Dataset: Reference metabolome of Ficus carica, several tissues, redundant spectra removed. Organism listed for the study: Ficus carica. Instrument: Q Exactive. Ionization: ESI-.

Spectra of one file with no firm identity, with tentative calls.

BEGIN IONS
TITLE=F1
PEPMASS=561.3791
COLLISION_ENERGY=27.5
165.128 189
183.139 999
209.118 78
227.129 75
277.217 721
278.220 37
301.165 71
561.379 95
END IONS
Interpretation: Ion formula probably C33H53O7-.
Annotated peaks: m/z 561.379 C33H53O7- precursor; m/z 277.217 C18H29O2-; m/z 227.129 C12H19O4-; m/z 209.118 C12H17O3-; m/z 183.139 C11H19O2-; m/z 165.128 C11H17O-

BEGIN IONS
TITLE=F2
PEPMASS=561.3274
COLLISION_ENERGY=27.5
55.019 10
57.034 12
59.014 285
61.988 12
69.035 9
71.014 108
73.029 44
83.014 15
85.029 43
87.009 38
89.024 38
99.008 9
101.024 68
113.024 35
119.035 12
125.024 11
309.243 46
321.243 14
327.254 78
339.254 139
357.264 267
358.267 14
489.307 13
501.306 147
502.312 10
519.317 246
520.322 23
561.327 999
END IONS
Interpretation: Neutral losses: C2H2O to 519.317, C2H4O2 to 501.306. Candidate ion formulas, none certain: C28H49O11-, score 0.62. Assuming C28H49O11-: peaks explained: 519.317 C26H47O10-, 501.306 C26H45O9-, 489.307 C25H45O9-, 357.264 C20H37O5-, 339.254 C20H35O4-, 327.254 C19H35O4-, 309.243 C19H33O3-, 119.035 C4H7O4-, 113.024 C5H5O3-, 101.024 C4H5O3-, 89.024 C3H5O3-, 87.009 C3H3O3-, 85.029 C4H5O2-, 83.014 C4H3O2-, 73.029 C3H5O2-, 71.014 C3H3O2-, 59.014 C2H3O2-, 57.034 C3H5O-.

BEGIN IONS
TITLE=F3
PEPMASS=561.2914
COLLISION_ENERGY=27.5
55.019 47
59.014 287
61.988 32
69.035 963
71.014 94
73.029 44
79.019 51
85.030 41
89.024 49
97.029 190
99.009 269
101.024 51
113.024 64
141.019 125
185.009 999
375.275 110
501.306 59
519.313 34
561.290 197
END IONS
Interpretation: Ion C27H45O12-, likely [M-H]- of C27H46O12; structure open.
Annotated peaks: m/z 561.290 C27H45O12- precursor; m/z 185.009 C7H5O6-; m/z 141.019 C6H5O4-; m/z 113.024 C5H5O3-; m/z 101.024 C4H5O3-; m/z 99.009 C4H3O3-; m/z 97.029 C5H5O2-; m/z 89.024 C3H5O3-; m/z 85.030 C4H5O2-; m/z 79.019 C5H3O-; m/z 73.029 C3H5O2-; m/z 71.014 C3H3O2-; m/z 69.035 C4H5O-; m/z 59.014 C2H3O2-; m/z 55.019 C3H3O-

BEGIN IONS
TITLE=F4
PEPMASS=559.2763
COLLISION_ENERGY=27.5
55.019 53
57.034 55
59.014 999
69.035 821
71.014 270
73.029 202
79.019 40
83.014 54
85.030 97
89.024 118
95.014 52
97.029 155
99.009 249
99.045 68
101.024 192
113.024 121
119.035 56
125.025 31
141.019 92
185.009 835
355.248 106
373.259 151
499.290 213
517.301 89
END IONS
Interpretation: Ion C27H43O12-, likely [M-H]- of C27H44O12; structure open.
Annotated peaks: m/z 185.009 C7H5O6-; m/z 141.019 C6H5O4-; m/z 119.035 C4H7O4-; m/z 113.024 C5H5O3-; m/z 101.024 C4H5O3-; m/z 99.045 C5H7O2-; m/z 99.009 C4H3O3-; m/z 97.029 C5H5O2-; m/z 95.014 C5H3O2-; m/z 89.024 C3H5O3-; m/z 85.030 C4H5O2-; m/z 83.014 C4H3O2-; m/z 79.019 C5H3O-; m/z 73.029 C3H5O2-; m/z 71.014 C3H3O2-; m/z 69.035 C4H5O-; m/z 59.014 C2H3O2-; m/z 57.034 C3H5O-; m/z 55.019 C3H3O-

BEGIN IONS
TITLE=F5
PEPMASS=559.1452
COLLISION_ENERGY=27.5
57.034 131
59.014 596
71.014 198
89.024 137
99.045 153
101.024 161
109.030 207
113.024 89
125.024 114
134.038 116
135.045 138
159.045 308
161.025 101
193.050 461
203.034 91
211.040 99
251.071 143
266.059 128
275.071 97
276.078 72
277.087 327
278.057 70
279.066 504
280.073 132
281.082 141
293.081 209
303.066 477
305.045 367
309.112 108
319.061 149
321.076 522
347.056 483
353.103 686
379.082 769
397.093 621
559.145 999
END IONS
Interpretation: Ion formula probably C27H27O13-.
Annotated peaks: m/z 559.145 C27H27O13- precursor; m/z 397.093 C21H17O8- (loss of C6H10O5); m/z 379.082 C21H15O7- (loss of C6H12O6); m/z 353.103 C20H17O6-; m/z 347.056 C20H11O6-; m/z 319.061 C19H11O5-; m/z 303.066 C19H11O4-; m/z 281.082 C17H13O4-; m/z 279.066 C17H11O4-; m/z 277.087 C18H13O3-; m/z 275.071 C18H11O3-; m/z 266.059 C16H10O4-•; m/z 251.071 C16H11O3-; m/z 211.040 C13H7O3-; m/z 203.034 C11H7O4-; m/z 193.050 C10H9O4-; m/z 161.025 C9H5O3-; m/z 159.045 C10H7O2-; m/z 135.045 C8H7O2-; m/z 134.038 C8H6O2-•; m/z 125.024 C6H5O3-; m/z 113.024 C5H5O3-; m/z 109.030 C6H5O2-; m/z 101.024 C4H5O3-; m/z 99.045 C5H7O2-; m/z 89.024 C3H5O3-; m/z 71.014 C3H3O2-; m/z 59.014 C2H3O2-; m/z 57.034 C3H5O-

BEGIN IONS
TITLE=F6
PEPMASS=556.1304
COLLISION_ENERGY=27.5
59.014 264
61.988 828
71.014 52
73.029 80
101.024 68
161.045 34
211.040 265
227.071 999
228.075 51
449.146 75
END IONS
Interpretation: By mass alone: 101.024 C4H5O3-, 73.029 C3H5O2-, 71.014 C3H3O2-, 59.014 C2H3O2-.

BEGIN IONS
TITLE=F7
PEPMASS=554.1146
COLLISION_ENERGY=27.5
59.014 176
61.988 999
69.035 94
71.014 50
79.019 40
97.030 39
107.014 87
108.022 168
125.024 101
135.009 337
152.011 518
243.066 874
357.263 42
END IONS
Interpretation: Candidate ion formulas, none certain: C23H24NO15-, score 0.87. Assuming C23H24NO15-: assigned ions: 243.066 C14H11O4-, 125.024 C6H5O3-, 79.019 C5H3O-, 71.014 C3H3O2-, 69.035 C4H5O-, 59.014 C2H3O2-.

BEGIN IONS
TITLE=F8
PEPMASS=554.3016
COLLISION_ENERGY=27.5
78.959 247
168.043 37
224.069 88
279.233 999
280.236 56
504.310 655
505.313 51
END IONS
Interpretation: Probably LPC 18:2, C26H50NO7P, as [M+Cl]-.
Annotated peaks: m/z 279.233 C18H31O2-
